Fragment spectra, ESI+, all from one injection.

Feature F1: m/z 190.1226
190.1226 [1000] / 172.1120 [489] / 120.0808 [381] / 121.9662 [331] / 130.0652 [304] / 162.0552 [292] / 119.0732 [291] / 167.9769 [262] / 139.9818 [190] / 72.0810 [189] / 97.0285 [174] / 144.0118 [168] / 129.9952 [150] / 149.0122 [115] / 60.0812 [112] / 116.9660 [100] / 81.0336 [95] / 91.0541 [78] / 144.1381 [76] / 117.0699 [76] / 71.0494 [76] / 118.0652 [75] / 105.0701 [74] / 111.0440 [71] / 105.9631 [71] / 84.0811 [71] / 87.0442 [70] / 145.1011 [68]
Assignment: Likely formula C12H15NO ([M+H]+, ion C12H16NO+). Eluted at 73 s.

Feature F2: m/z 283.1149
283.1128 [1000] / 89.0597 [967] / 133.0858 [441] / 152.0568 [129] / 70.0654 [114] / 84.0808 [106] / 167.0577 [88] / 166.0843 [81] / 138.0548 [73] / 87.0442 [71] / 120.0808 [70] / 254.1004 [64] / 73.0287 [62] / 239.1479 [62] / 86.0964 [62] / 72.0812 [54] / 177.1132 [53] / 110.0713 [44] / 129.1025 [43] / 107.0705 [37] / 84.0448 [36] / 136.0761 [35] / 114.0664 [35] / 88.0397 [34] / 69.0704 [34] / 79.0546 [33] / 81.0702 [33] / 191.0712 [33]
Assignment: Small ions: 133.0858 C6H13O3+, 120.0808 C8H10N+, 89.0597 C4H9O2+, 87.0442 C4H7O2+, 86.0964 C5H12N+, 84.0808 C5H10N+, 73.0287 C3H5O2+, 70.0654 C4H8N+. Often a marker: 133.0858 (polyethylene glycol unit), 89.0597 (polyethylene glycol unit); isomers are possible. Eluted at 74 s.

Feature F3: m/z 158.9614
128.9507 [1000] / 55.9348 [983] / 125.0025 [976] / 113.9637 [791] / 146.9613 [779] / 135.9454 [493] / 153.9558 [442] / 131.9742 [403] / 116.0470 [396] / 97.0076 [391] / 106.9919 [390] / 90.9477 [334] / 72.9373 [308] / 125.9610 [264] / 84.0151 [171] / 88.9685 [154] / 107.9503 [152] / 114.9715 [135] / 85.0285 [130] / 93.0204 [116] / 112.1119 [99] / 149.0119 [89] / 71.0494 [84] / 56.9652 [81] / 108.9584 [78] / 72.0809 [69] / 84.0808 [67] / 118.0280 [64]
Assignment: Reads as inorganic or metal-containing ion. Eluted at 75 s.

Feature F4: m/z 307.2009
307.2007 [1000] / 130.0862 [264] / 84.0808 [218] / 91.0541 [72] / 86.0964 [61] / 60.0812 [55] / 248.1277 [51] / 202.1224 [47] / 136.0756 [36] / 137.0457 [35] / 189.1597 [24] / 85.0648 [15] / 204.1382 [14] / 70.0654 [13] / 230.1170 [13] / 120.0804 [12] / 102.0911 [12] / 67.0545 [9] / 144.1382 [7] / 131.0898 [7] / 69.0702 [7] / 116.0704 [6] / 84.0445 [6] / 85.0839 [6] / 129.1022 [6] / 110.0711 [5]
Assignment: Likely formula C17H27N2O3 ([M]+, ion C17H27N2O3+). Eluted at 77 s.
Chance of each structure for C17H27N2O3 [M]+: 0.19 C[N+](C)(C)CCCCC(NC(=O)Cc1ccccc1)C(=O)O (in silico); 0.81 none of these

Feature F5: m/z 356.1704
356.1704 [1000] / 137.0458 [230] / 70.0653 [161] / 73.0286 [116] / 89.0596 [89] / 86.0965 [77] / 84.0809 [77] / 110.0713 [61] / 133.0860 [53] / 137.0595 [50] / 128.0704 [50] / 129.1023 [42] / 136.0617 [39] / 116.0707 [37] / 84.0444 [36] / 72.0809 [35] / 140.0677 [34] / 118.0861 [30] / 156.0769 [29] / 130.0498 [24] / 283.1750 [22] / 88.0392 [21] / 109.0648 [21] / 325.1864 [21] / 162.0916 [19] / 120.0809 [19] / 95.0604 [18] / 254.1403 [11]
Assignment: Small ions: 137.0458 C5H5N4O+, 133.0860 C6H13O3+, 110.0713 C5H8N3+, 89.0596 C4H9O2+, 86.0965 C5H12N+, 84.0809 C5H10N+, 73.0286 C3H5O2+, 70.0653 C4H8N+. Often a marker: 133.0860 (polyethylene glycol unit), 110.0713 (histidine immonium), 89.0596 (polyethylene glycol unit); isomers are possible. Eluted at 77 s.

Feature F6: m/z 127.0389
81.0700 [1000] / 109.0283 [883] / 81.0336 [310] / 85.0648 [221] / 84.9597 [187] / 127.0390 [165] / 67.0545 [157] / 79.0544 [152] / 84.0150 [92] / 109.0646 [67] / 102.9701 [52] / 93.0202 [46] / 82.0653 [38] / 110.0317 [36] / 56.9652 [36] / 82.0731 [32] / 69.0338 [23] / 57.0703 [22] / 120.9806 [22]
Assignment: Ion formula C6H7O3+; adduct and structure open. Eluted at 77 s.

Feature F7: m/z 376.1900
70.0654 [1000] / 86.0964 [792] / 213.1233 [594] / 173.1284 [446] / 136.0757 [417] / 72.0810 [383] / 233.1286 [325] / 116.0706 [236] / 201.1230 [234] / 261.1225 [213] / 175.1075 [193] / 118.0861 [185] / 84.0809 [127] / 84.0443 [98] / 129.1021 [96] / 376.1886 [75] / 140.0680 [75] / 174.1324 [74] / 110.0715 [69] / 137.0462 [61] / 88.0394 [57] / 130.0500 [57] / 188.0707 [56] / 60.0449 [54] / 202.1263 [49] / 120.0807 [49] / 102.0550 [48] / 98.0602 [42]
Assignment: Ion formula probably C16H30N3O5S+. A better scan would help confirm this. Eluted at 78 s.

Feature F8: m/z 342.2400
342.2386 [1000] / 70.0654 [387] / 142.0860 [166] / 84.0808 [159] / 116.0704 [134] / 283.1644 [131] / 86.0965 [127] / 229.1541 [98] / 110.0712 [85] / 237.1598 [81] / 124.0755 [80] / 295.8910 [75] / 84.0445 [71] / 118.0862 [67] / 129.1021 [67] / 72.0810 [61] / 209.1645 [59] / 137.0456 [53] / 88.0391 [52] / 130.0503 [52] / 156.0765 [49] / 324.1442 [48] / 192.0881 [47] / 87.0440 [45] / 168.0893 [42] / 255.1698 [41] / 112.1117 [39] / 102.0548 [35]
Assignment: Ion formula probably C17H32N3O4+. A better scan would help confirm this. Eluted at 78 s.

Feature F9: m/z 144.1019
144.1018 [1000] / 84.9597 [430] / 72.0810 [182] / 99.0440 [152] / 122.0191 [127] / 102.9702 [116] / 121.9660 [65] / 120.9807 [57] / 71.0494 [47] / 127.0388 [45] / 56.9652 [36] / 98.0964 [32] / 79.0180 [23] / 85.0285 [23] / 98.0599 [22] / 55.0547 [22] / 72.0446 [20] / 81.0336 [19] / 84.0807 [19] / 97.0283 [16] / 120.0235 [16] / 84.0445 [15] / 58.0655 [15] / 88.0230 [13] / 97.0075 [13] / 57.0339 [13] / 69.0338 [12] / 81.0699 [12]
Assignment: Ion formula probably C7H14NO2+. Eluted at 85 s.

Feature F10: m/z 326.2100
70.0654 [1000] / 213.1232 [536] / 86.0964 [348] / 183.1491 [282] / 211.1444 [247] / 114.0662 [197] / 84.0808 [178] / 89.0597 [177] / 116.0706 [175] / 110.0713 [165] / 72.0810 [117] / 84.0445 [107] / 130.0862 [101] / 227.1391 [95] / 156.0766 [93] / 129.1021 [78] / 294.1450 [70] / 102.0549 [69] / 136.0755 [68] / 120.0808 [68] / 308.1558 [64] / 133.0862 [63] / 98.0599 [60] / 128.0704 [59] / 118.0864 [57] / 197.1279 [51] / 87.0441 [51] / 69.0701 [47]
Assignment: Ranked ion formulas (unconfirmed): C13H32N3O4S+, score 0.14. Small ions: 116.0706 C5H10NO2+, 114.0662 C4H8N3O+, 89.0597 C4H9O2+, 86.0964 C5H12N+, 84.0808 C5H10N+, 84.0445 C4H6NO+, 72.0810 C4H10N+, 70.0654 C4H8N+. Often a marker: 89.0597 (polyethylene glycol unit), 86.0964 (leucine or isoleucine immonium), 84.0808 (lysine or pipecolate immonium); isomers are possible. Eluted at 87 s.

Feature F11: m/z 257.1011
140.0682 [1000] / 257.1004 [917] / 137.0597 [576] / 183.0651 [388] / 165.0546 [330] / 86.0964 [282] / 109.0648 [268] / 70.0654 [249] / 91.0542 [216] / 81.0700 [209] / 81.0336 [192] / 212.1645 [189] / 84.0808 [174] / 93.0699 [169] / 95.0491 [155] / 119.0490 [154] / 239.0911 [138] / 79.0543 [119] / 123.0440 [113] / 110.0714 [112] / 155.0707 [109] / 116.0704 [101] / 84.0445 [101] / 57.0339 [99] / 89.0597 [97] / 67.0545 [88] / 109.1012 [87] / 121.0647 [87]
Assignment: Mass differences fit H2O to 239.0911, C6H10O5 to 95.0491, C6H8O6 to 81.0700. Small ions: 109.0648 C7H9O+, 93.0699 C7H9+, 91.0542 C7H7+, 86.0964 C5H12N+, 84.0808 C5H10N+, 81.0700 C6H9+, 81.0336 C5H5O+, 70.0654 C4H8N+. Often a marker: 91.0542 (benzyl or tropylium), 86.0964 (leucine or isoleucine immonium), 84.0808 (lysine or pipecolate immonium); isomers are possible. Eluted at 89 s.

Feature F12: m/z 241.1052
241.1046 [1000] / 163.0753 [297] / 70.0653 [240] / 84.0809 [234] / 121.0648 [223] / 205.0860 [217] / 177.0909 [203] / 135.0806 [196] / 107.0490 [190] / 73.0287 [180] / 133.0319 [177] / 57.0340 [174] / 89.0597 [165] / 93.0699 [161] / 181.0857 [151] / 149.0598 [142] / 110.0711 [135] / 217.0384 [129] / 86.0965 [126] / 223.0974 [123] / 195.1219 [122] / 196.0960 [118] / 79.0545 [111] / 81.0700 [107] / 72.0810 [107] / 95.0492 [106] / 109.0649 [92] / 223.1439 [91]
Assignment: Small ions: 121.0648 C8H9O+, 110.0711 C5H8N3+, 93.0699 C7H9+, 89.0597 C4H9O2+, 84.0809 C5H10N+, 73.0287 C3H5O2+, 70.0653 C4H8N+, 57.0340 C3H5O+. Often a marker: 110.0711 (histidine immonium), 89.0597 (polyethylene glycol unit), 84.0809 (lysine or pipecolate immonium); isomers are possible. Eluted at 91 s.

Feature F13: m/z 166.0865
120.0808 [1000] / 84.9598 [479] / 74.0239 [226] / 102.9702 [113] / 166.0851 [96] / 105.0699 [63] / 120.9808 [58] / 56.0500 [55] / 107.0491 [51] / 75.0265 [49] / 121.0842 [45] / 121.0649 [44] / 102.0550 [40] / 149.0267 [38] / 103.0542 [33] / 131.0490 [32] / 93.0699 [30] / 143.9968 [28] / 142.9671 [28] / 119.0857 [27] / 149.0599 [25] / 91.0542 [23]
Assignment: [M+H]+ of C9H11NO2, probably Phenylalanine, NC(Cc1ccccc1)C(=O)O. Eluted at 92 s.
Chance of each structure for C9H11NO2 [M+H]+: 0.89 Phenylalanine, NC(Cc1ccccc1)C(=O)O; 0.11 none of these

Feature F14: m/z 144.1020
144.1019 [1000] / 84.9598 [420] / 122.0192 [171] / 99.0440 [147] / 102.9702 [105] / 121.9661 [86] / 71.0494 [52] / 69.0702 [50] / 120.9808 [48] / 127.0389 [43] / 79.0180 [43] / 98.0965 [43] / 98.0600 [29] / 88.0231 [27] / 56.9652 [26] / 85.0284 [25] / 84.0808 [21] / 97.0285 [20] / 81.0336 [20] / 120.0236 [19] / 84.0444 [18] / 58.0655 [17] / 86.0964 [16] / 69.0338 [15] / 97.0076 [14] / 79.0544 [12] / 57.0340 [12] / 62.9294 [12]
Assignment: Ion formula probably C7H14NO2+. Eluted at 96 s.

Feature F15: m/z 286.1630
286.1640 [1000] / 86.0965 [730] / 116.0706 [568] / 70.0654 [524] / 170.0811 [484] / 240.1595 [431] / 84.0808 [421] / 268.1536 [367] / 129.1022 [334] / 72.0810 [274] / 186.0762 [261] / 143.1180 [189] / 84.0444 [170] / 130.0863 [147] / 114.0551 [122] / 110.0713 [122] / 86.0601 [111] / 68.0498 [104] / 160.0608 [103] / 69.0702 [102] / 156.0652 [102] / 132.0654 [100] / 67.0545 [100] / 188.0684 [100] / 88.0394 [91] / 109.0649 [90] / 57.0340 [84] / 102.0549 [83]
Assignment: Ion formula probably C14H24NO5+. A better scan would help confirm this. Eluted at 97 s.

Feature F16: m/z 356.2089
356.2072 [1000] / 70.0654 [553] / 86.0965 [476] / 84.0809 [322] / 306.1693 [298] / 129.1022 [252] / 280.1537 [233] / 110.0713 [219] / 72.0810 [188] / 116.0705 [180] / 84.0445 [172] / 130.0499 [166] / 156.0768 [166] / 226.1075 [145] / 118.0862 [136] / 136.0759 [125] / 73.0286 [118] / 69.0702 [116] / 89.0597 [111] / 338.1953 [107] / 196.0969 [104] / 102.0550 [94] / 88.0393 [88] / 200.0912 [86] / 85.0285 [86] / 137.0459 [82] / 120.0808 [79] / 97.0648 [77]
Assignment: Small ions: 130.0499 C5H8NO3+, 129.1022 C6H13N2O+, 116.0705 C5H10NO2+, 86.0965 C5H12N+, 84.0809 C5H10N+, 84.0445 C4H6NO+, 72.0810 C4H10N+, 70.0654 C4H8N+. Often a marker: 86.0965 (leucine or isoleucine immonium), 84.0809 (lysine or pipecolate immonium), 84.0445 (glutamate or glutamine fragment); isomers are possible. Eluted at 98 s.

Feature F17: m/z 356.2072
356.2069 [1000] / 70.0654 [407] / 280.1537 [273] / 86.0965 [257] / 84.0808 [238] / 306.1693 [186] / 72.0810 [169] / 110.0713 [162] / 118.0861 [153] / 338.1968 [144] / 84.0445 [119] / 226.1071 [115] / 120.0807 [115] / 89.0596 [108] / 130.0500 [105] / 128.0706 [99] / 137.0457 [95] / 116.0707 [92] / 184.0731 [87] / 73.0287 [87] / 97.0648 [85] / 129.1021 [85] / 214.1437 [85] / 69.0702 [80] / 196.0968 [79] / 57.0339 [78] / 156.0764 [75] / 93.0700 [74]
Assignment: Ranked ion formulas (unconfirmed): C18H30NO6+, score 0.89. Mass differences fit H2O to 338.1968. Small ions: 120.0807 C8H10N+, 118.0861 C5H12NO2+, 86.0965 C5H12N+, 84.0808 C5H10N+, 84.0445 C4H6NO+, 72.0810 C4H10N+, 70.0654 C4H8N+. Often a marker: 120.0807 (phenylalanine immonium), 84.0808 (lysine or pipecolate immonium), 84.0445 (glutamate or glutamine fragment); isomers are possible. Eluted at 109 s.

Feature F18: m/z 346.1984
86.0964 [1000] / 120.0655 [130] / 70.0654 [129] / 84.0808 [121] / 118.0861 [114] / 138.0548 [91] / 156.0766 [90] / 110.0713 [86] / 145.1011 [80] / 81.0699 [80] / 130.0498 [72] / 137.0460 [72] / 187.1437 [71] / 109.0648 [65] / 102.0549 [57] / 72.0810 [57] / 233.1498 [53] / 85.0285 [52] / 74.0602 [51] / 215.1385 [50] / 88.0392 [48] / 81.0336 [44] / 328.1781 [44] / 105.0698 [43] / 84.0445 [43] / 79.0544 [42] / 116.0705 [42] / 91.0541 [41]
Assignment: Ion formula probably C15H28N3O6+. A better scan would help confirm this. Eluted at 112 s.

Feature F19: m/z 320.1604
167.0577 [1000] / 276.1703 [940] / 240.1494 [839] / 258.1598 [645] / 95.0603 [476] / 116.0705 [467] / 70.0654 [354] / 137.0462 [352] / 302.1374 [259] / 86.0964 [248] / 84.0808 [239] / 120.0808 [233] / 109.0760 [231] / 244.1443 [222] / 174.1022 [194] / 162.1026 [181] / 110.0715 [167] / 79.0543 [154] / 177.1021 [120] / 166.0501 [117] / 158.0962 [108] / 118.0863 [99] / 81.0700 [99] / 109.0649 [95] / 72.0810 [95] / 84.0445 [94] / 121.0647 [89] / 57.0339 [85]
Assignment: Ranked ion formulas (unconfirmed): C16H22N3O4+, score 0.52. If right, neutral C16H21N3O4, [M+H]+. Mass differences fit CO2 to 276.1703, C6H10O4 to 174.1022. Small ions: 174.1022 C10H12N3+, 120.0808 C8H10N+, 116.0705 C5H10NO2+, 109.0760 C6H9N2+, 95.0603 C5H7N2+, 86.0964 C5H12N+, 84.0808 C5H10N+, 70.0654 C4H8N+. Often a marker: 120.0808 (phenylalanine immonium), 86.0964 (leucine or isoleucine immonium), 84.0808 (lysine or pipecolate immonium); isomers are possible. Eluted at 113 s.

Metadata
Source given for the study: environmental samples
Instrument: Q Exactive
Preparation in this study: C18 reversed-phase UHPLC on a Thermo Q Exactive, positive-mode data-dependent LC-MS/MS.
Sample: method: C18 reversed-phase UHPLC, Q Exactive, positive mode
Study: EMP 500 Metabolomics
